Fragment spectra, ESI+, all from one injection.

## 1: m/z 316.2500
316.2487(0.35) precursor
293.1343(0.67)
275.1233(0.10)
265.1382(0.08)
263.1665(0.06)
257.1129(0.20)
245.1536(0.06)
184.0730(0.09)
137.0459(0.08)
133.1010(0.05) C10H13+
130.0505(0.06) C5H8NO3+
129.1689(0.06)
122.1043(0.05)
121.1013(0.07) C9H13+
109.1016(0.07) C8H13+
105.0704(0.07) C8H9+
104.1076(0.06) C5H14NO+
95.0859(0.25) C7H11+
91.0549(0.07) C7H7+
86.0968(0.13) C5H12N+
85.0289(1.00) C4H5O2+
81.0704(0.12) C6H9+
79.0552(0.07) C6H7+
69.0705(0.13) C5H9+
67.0549(0.22) C5H7+
60.0817(0.09) C3H10N+
55.0550(0.05) C4H7+
Best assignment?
Tentative composition C17H34NO4+. Estimated probability 0.69. Eluted at 5.1 min.

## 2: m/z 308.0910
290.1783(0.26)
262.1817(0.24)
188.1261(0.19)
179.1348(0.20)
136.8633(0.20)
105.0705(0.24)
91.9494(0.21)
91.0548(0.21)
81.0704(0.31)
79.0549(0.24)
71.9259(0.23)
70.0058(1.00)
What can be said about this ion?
Tentative formulas, best first: C18H14NO4+, score 0.63. Under C18H14NO4+: main product ions: 105.0705 C8H9+, 91.0548 C7H7+, 79.0549 C6H7+. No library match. Eluted at 5.1 min.

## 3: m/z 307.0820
289.1797(1.00)
261.1862(0.27)
255.8805(0.34)
247.1677(0.22)
159.1980(0.24)
135.1170(0.29)
121.1013(0.31)
107.0860(0.38) C8H11+
105.0703(0.29) C8H9+
95.0863(0.86) C7H11+
95.0497(0.31) C6H7O+
93.0705(0.38) C7H9+
91.0546(0.51) C7H7+
81.0702(0.46) C6H9+
79.0549(0.48) C6H7+
70.0507(1.00)
69.0705(0.35) C5H9+
67.0551(0.33) C5H7+
56.9655(0.21)
What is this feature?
Tentative composition C15H15O7+. This spectrum alone may not be enough to confirm it. Estimated probability 0.63. Eluted at 5.1 min.

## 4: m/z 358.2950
340.2124(1.00)
301.2007(0.16)
298.1798(0.20)
283.1552(0.12)
227.1277(0.15)
184.0733(0.13)
173.0964(0.19) C12H13O+
163.1121(0.16) C11H15O+
161.1324(0.20) C12H17+
147.1170(0.18) C11H15+
145.1017(0.21) C11H13+
135.1169(0.20) C10H15+
133.1012(0.19) C10H13+
122.1049(0.20)
121.1013(0.58) C9H13+
120.0810(0.14) C8H10N+
119.0858(0.44) C9H11+
118.0866(0.68) C5H12NO2+
109.1016(0.19) C8H13+
107.0859(0.24) C8H11+
107.0492(0.29) C7H7O+
105.0702(0.26) C8H9+
104.1073(0.13) C5H14NO+
96.0895(0.18)
95.0861(0.66) C7H11+
94.0738(0.12)
93.0704(0.66) C7H9+
91.0545(0.28) C7H7+
83.0857(0.16) C6H11+
81.0706(0.73) C6H9+
79.0548(0.27) C6H7+
72.0814(0.94) C4H10N+
69.0707(0.13) C5H9+
67.0550(0.53) C5H7+
55.0550(0.20) C4H7+
53.0395(0.12) C4H5+
What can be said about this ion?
Tentative composition C20H40NO4+. This scan alone may not settle the call. Estimated probability 0.86. Eluted at 5.1 min.

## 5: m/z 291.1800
273.1848(0.90)
267.7481(0.13)
255.1759(0.22)
231.1761(0.16)
227.1792(0.19)
149.0960(0.31) C10H13O+
147.0816(0.17) C10H11O+
145.1011(0.16) C11H13+
143.0860(0.20) C11H11+
137.8842(0.16)
135.0808(0.18) C9H11O+
133.1027(0.13) C10H13+
133.0650(0.31) C9H9O+
131.0856(0.56) C10H11+
123.0799(0.16) C8H11O+
121.1021(0.19) C9H13+
119.0861(0.54) C9H11+
117.0700(0.24) C9H9+
109.0654(0.78) C7H9O+
107.0862(0.24) C8H11+
107.0491(0.30) C7H7O+
105.0703(0.35) C8H9+
99.0809(0.13) C6H11O+
95.0860(0.71) C7H11+
93.0702(0.57) C7H9+
91.0551(0.49) C7H7+
83.0500(0.14) C5H7O+
81.0703(1.00) C6H9+
79.0550(0.61) C6H7+
74.0556(0.14)
71.0866(0.16) C5H11+
67.0550(0.71) C5H7+
59.0493(0.16) C3H7O+
55.0552(0.60) C4H7+
55.0185(0.17) C3H3O+
Annotation?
Tentative composition C14H27O6+. Estimated probability 0.58. Eluted at 5.1 min.

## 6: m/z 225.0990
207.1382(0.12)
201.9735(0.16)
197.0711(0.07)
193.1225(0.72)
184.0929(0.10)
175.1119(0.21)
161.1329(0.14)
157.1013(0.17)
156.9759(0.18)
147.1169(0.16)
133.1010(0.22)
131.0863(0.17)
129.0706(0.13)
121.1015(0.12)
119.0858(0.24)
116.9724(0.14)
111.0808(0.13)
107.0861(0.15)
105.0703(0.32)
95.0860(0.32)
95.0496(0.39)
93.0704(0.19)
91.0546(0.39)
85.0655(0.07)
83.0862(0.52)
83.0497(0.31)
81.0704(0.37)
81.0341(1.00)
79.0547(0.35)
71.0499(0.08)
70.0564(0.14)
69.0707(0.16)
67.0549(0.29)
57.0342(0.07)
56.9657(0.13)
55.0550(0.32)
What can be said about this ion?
By mass alone: 157.1013 C12H13+, 131.0863 C10H11+, 129.0706 C10H9+, 121.1015 C9H13+, 119.0858 C9H11+, 107.0861 C8H11+, 105.0703 C8H9+, 95.0860 C7H11+, 93.0704 C7H9+, 91.0546 C7H7+, 83.0862 C6H11+, 81.0704 C6H9+, 79.0547 C6H7+, 69.0707 C5H9+, 67.0549 C5H7+, 57.0342 C3H5O+, 55.0550 C4H7+. Possible markers: 91.0546 (benzyl or tropylium). No confident formula. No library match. Eluted at 5.1 min.

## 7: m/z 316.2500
316.2491(0.41) precursor
263.1653(0.06)
257.3146(0.04)
245.1532(0.07)
214.0816(0.05)
199.1475(0.04)
184.0736(0.19)
144.0445(0.09)
143.0853(0.06) C11H11+
137.0453(0.05)
131.0859(0.06) C10H11+
130.0496(0.18) C5H8NO3+
129.0701(0.04) C10H9+
121.1011(0.08) C9H13+
119.0865(0.05) C9H11+
109.1016(0.06) C8H13+
107.0858(0.05) C8H11+
104.1073(0.06) C5H14NO+
95.0859(0.17) C7H11+
93.0704(0.08) C7H9+
91.0547(0.08) C7H7+
86.0972(0.28) C5H12N+
85.0289(1.00) C4H5O2+
82.0738(0.04)
81.0705(0.22) C6H9+
69.0707(0.07) C5H9+
67.0550(0.09) C5H7+
60.0816(0.07) C3H10N+
Identity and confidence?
Tentative composition C17H34NO4+. Estimated probability 0.87. Eluted at 5.1 min.

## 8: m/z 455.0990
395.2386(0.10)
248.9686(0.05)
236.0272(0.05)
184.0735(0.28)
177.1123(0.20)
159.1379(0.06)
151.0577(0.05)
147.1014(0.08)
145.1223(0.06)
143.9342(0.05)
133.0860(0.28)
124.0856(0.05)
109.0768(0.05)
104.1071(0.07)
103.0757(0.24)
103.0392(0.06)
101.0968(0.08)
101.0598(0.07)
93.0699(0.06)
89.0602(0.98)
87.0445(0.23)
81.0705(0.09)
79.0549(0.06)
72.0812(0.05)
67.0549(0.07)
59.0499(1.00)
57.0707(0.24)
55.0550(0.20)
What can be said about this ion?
By mass alone: 109.0768 C6H9N2+, 104.1071 C5H14NO+, 103.0392 C4H7O3+, 93.0699 C7H9+, 89.0602 C4H9O2+, 87.0445 C4H7O2+, 81.0705 C6H9+, 79.0549 C6H7+, 67.0549 C5H7+, 59.0499 C3H7O+, 57.0707 C4H9+, 55.0550 C4H7+. Possible markers: 89.0602 (polyethylene glycol unit). Tentative formulas, best first: C23H19O10+, score 0.30. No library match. Eluted at 5.1 min.

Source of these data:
Organism: Papio
Acquired on: Q Exactive
Study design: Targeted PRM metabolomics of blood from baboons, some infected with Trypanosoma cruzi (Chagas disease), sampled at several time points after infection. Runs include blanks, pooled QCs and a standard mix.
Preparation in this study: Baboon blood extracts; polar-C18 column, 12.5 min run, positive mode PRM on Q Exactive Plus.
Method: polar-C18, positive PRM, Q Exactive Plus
Material: blood
Dataset: Massive UTEP BB Pos PRM 04192019
Accession: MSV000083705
